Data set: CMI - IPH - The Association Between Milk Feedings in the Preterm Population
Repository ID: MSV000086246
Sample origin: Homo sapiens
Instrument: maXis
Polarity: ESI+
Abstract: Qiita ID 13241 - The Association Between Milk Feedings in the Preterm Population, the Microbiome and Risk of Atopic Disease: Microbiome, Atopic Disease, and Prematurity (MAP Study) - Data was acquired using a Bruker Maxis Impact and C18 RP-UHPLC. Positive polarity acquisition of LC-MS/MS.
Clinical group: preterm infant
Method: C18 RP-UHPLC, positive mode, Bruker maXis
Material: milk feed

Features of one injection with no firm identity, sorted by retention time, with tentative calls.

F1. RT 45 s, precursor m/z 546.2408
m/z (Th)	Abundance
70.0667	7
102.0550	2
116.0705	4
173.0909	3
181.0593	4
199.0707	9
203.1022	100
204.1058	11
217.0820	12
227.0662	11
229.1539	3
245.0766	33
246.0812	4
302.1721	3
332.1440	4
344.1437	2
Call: C22H36N5O11+; most likely C22H35N5O11 as [M+H]+. No structure assigned. Estimated probability 0.89.
Fragment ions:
245.0766 C9H13N2O6+
227.0662 C9H11N2O5+
217.0820 C8H13N2O5+
203.1022 C8H15N2O4+
Possible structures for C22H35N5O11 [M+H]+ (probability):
CC(C)C(NC(=O)C(CCC(=O)O)NC(=O)C(N)CC(=O)O)C(=O)N1CCCC1C(=O)NC(CO)C(=O)O (in silico), p=13%
CC(C)C(NC(=O)C(CC(=O)O)NC(=O)C(N)CCC(=O)O)C(=O)N1CCCC1C(=O)NC(CO)C(=O)O (in silico), p=4%
not listed, p=83%

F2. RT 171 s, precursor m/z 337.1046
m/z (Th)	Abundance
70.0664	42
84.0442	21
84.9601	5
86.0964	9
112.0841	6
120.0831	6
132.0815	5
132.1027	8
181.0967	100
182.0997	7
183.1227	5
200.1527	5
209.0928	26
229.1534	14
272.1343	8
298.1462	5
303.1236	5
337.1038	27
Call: By mass alone: 132.1027 C6H14NO2+, 86.0964 C5H12N+, 84.0442 C4H6NO+. Commonly read as 84.0442 (glutamate or glutamine fragment), though other structures fit. No confident formula. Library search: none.

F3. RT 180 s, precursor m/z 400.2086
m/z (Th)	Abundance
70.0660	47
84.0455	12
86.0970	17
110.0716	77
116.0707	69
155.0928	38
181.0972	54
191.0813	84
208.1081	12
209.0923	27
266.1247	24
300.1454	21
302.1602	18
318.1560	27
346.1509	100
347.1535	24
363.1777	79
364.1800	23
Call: By mass alone: 155.0928 C6H11N4O+, 116.0707 C5H10NO2+, 110.0716 C5H8N3+, 86.0970 C5H12N+. Commonly read as 110.0716 (histidine immonium), 86.0970 (leucine or isoleucine immonium), though other structures fit. No confident formula. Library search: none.

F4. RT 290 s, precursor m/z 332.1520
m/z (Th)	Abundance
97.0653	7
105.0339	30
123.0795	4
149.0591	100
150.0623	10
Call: By mass alone: 97.0653 C6H9O+. Tentative formulas, best first: C17H23N3O2P+ (86% of fragment height). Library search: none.

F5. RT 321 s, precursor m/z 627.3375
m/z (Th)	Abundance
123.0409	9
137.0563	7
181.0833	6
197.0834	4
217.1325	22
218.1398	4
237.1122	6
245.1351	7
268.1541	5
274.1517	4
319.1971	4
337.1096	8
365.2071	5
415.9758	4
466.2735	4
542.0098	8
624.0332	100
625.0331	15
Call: Tentative composition C33H47N4O8+. A better scan would help confirm this. Much of the strong signal is not assigned to this ion.

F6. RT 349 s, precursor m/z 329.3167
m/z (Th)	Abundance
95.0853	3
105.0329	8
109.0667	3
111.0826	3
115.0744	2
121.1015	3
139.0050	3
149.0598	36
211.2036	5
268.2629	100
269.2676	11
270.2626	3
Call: C19H41N2O2+; most likely C19H40N2O2 as [M+H]+. No structure assigned.

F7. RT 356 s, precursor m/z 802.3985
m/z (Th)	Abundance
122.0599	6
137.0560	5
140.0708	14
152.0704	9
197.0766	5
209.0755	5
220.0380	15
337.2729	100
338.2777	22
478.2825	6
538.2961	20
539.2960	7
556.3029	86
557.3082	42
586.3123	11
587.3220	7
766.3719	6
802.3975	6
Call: By mass alone: 152.0704 C8H10NO2+, 140.0708 C7H10NO2+, 122.0599 C7H8NO+. No confident formula. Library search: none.

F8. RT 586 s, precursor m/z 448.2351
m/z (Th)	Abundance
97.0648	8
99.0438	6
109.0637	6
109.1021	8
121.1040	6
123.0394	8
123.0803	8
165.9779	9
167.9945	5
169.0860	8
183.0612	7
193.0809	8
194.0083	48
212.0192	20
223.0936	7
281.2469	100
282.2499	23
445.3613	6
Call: By mass alone: 123.0803 C8H11O+, 99.0438 C5H7O2+, 97.0648 C6H9O+. No confident formula. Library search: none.

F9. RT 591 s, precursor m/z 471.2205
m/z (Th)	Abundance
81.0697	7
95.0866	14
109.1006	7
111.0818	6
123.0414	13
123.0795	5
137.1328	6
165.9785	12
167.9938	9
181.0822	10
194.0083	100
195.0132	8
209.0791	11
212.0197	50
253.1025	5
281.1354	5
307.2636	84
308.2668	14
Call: By mass alone: 137.1328 C10H17+, 81.0697 C6H9+. No confident formula. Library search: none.

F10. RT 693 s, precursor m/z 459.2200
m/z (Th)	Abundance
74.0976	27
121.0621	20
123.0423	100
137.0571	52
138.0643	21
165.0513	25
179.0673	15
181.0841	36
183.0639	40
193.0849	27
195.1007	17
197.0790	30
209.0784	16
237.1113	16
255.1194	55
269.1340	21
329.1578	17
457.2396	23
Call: No confident formula. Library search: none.
